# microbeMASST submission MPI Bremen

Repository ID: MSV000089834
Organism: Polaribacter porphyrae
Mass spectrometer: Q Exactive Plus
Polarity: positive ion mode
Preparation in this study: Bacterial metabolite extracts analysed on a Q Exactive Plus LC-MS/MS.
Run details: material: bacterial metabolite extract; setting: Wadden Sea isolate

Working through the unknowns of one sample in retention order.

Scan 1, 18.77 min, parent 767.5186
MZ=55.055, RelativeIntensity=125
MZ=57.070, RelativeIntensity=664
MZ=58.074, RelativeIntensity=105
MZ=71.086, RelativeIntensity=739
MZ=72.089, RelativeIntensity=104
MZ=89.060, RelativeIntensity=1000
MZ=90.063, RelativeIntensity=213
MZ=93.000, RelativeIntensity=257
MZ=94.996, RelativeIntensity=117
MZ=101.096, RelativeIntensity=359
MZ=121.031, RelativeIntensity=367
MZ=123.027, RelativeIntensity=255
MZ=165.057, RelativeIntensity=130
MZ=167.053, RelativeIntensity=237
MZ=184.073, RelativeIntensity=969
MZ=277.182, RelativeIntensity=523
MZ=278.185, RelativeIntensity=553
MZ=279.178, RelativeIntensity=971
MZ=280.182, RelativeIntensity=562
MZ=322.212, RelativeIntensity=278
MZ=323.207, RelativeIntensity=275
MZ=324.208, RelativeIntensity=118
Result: By mass alone: 101.096 C6H13O+, 89.060 C4H9O2+, 71.086 C5H11+. Possible markers: 89.060 (polyethylene glycol unit). No formula scored well. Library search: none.

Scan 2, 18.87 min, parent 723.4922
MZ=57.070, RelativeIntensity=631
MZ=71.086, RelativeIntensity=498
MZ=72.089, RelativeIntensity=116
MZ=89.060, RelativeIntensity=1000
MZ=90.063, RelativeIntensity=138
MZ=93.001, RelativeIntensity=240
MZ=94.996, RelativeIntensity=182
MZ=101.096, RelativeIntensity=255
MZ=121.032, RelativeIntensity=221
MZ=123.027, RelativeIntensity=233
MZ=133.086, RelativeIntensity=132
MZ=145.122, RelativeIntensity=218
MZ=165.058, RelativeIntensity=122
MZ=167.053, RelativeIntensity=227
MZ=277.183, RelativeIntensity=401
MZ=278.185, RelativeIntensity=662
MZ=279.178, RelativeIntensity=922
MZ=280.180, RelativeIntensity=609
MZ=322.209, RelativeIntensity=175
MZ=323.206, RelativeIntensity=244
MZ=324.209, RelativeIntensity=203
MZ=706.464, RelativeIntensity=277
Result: By mass alone: 145.122 C8H17O2+, 101.096 C6H13O+, 89.060 C4H9O2+. Possible markers: 89.060 (polyethylene glycol unit). No formula scored well. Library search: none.

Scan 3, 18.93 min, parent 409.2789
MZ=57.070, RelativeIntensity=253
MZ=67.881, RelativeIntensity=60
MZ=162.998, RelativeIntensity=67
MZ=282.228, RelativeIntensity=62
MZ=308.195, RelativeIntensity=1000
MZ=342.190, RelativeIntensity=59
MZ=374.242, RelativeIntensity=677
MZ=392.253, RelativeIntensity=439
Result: Neutral losses: NH3 to 392.253, H2O + NH3 to 374.242. Best ion formula, uncertain: C21H37N4O4+.

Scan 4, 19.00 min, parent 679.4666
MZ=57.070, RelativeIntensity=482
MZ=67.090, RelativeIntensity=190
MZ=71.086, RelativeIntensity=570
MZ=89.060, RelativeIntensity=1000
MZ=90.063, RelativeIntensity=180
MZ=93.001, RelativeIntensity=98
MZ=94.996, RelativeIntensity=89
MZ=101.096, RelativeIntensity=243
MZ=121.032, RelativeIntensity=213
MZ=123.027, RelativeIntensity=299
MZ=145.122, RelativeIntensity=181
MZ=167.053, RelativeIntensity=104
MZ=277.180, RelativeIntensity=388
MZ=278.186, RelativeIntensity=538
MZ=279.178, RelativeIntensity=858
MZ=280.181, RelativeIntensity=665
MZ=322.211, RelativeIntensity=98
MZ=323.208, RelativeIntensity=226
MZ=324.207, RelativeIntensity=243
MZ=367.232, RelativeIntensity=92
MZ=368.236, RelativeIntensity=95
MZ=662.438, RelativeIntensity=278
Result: By mass alone: 101.096 C6H13O+, 89.060 C4H9O2+, 71.086 C5H11+. Possible markers: 89.060 (polyethylene glycol unit). No formula scored well. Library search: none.

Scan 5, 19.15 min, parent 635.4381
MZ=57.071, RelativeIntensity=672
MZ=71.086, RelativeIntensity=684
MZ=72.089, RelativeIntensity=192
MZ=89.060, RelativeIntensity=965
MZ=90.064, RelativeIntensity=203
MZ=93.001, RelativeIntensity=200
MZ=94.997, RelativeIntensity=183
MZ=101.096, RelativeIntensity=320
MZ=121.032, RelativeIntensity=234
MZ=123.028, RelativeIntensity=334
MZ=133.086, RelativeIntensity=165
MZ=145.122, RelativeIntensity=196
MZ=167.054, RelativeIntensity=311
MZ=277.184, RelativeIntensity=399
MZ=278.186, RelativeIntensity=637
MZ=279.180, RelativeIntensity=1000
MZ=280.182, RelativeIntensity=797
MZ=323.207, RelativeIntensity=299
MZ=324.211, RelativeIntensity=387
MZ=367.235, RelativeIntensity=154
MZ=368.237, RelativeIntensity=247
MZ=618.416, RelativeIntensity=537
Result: By mass alone: 145.122 C8H17O2+, 133.086 C6H13O3+, 101.096 C6H13O+. Possible markers: 133.086 (polyethylene glycol unit). No formula scored well. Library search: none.

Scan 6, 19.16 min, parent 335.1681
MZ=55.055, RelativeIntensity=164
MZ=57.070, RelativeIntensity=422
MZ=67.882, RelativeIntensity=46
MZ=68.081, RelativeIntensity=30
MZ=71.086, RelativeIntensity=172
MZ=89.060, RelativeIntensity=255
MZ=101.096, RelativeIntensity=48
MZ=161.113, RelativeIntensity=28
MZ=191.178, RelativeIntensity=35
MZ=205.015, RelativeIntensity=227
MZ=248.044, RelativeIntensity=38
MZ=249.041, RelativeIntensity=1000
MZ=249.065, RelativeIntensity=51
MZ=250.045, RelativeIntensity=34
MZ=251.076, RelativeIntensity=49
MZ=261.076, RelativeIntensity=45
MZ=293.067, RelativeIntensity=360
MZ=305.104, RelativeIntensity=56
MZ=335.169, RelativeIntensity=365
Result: By mass alone: 89.060 C4H9O2+, 71.086 C5H11+. Possible markers: 89.060 (polyethylene glycol unit). No formula scored well. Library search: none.

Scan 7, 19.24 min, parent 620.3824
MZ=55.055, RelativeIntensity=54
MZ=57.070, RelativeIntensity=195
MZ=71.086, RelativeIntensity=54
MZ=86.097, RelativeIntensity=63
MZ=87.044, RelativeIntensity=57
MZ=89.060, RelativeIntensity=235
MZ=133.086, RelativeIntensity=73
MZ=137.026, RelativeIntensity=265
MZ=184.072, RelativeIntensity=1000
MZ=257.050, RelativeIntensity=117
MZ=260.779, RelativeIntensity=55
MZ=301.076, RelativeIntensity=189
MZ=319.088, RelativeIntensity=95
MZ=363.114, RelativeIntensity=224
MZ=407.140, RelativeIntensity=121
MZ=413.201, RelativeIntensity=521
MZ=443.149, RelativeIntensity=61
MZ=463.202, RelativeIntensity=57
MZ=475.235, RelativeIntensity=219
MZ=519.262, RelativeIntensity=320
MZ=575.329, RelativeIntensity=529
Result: By mass alone: 133.086 C6H13O3+, 89.060 C4H9O2+, 86.097 C5H12N+. Possible markers: 89.060 (polyethylene glycol unit). No formula scored well. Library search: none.

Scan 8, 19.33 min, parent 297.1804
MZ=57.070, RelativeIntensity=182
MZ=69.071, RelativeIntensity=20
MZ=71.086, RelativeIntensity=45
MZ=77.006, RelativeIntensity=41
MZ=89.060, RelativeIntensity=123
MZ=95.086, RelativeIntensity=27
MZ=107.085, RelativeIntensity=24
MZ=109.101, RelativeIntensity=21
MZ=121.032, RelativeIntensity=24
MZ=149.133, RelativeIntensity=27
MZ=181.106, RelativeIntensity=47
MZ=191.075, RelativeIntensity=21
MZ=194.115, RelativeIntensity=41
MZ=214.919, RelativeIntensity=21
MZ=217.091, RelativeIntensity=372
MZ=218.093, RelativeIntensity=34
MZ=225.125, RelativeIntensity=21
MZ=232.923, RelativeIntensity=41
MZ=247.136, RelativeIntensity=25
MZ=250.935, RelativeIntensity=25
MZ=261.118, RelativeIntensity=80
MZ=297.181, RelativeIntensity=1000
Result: By mass alone: 95.086 C7H11+, 89.060 C4H9O2+, 71.086 C5H11+. Possible markers: 89.060 (polyethylene glycol unit). No formula scored well. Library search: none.

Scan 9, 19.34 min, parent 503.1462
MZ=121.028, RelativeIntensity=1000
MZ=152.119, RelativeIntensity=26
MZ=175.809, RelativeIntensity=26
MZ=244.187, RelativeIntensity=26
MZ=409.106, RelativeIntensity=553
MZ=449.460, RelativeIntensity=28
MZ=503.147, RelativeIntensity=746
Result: Formula candidates: C32H23O6+ (score 0.55, explains 73%). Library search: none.

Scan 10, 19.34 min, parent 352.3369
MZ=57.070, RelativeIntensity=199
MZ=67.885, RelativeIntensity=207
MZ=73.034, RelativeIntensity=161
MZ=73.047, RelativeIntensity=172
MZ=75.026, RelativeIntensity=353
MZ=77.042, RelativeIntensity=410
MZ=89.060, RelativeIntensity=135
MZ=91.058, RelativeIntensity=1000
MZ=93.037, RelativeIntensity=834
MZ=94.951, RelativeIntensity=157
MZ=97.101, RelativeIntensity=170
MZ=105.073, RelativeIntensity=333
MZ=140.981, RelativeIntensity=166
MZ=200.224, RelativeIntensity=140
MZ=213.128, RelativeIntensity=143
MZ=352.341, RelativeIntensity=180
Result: By mass alone: 97.101 C7H13+, 89.060 C4H9O2+. No formula scored well. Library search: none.

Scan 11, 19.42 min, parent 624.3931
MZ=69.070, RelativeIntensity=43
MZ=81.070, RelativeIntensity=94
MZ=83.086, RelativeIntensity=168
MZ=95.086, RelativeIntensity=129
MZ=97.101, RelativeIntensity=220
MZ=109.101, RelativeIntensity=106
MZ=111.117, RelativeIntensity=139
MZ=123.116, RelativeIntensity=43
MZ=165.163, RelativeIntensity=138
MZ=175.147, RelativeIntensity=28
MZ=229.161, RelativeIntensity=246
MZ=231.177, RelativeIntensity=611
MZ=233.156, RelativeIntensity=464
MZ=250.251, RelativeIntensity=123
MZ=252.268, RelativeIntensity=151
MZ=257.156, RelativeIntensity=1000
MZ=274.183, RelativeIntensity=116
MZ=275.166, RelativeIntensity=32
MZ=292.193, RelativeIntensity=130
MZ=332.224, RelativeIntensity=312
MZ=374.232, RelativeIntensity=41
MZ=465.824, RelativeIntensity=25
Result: By mass alone: 111.117 C8H15+, 97.101 C7H13+, 83.086 C6H11+. No formula scored well. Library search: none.

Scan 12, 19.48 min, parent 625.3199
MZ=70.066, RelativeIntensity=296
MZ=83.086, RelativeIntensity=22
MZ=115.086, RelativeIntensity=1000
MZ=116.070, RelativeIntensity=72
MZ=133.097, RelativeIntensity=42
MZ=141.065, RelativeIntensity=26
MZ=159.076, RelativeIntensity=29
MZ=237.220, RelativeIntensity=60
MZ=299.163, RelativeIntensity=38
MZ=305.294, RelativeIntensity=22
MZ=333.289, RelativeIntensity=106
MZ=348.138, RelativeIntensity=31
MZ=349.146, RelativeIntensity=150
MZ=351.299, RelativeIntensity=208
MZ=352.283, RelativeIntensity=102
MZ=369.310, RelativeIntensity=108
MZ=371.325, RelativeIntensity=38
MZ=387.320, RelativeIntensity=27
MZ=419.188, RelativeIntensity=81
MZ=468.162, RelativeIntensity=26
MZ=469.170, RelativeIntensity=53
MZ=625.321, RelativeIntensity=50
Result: By mass alone: 116.070 C5H10NO2+, 115.086 C5H11N2O+, 70.066 C4H8N+. Possible markers: 70.066 (proline immonium). Formula candidates: C33H45N4O8+ (score 0.10, explains 92%). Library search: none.

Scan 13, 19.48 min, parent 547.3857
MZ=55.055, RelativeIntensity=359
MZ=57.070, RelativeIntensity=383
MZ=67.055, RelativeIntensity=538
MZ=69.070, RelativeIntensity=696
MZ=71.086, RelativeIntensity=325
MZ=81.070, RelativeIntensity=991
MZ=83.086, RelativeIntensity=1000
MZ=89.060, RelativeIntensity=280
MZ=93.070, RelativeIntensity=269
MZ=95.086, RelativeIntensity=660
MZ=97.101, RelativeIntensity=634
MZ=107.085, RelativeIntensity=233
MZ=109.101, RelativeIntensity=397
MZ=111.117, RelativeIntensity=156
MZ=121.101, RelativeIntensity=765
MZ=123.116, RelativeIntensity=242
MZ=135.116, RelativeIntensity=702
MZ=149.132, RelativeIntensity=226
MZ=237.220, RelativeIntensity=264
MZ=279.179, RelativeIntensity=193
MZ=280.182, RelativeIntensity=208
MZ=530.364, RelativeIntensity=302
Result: By mass alone: 121.101 C9H13+, 83.086 C6H11+, 81.070 C6H9+. Formula candidates: C35H51N2O3+ (score 0.10, explains 77%). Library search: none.

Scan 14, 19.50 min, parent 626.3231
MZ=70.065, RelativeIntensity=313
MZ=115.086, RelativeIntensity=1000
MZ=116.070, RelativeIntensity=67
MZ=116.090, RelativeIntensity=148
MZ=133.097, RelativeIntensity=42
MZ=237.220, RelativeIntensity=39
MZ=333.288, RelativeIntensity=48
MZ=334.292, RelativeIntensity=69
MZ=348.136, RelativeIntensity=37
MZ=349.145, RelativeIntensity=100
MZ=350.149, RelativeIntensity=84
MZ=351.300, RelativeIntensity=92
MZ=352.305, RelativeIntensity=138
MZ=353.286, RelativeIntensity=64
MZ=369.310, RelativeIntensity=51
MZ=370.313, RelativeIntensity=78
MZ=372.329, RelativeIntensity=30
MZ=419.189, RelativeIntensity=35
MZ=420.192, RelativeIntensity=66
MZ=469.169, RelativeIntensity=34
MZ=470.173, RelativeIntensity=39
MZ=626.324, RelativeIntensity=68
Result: By mass alone: 116.070 C5H10NO2+, 115.086 C5H11N2O+, 70.065 C4H8N+. Possible markers: 70.065 (proline immonium). No formula scored well. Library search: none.

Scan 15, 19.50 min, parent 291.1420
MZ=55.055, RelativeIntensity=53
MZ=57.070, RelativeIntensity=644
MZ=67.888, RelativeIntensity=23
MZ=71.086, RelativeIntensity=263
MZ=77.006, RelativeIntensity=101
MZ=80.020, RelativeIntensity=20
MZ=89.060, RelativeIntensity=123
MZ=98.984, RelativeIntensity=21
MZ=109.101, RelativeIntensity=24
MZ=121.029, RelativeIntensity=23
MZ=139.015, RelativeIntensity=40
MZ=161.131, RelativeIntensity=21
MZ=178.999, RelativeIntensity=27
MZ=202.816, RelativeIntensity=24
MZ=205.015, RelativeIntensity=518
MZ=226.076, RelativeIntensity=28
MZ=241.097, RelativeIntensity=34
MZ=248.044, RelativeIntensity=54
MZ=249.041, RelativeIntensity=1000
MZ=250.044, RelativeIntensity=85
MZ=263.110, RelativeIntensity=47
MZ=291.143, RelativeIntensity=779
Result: By mass alone: 89.060 C4H9O2+, 71.086 C5H11+. No formula scored well. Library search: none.
